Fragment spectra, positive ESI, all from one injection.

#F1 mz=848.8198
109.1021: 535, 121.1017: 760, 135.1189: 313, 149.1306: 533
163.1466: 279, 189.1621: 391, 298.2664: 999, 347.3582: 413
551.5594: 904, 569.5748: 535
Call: Low-mass fragments fit 109.1021 C8H13+. tR 10.2 min. Energy setting: 20.

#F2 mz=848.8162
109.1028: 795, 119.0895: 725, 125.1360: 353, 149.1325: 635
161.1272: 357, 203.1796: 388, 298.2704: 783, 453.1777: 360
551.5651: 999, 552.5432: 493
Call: Low-mass fragments fit 109.1028 C8H13+. tR 10.2 min. Energy setting: 20.

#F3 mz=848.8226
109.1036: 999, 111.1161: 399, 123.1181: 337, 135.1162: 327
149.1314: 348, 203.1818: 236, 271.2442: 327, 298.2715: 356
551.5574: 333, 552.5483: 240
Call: Low-mass fragments fit 123.1181 C9H15+, 111.1161 C8H15+. tR 10.2 min. Energy setting: 20.

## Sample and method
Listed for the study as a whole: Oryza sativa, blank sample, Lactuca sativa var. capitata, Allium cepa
MS platform: Waters Xevo G2 Q-Tof
Run details: tissue: leaf, stem; growth med: soil (promix and vermiculite); organism: Arachis hypogaea
Data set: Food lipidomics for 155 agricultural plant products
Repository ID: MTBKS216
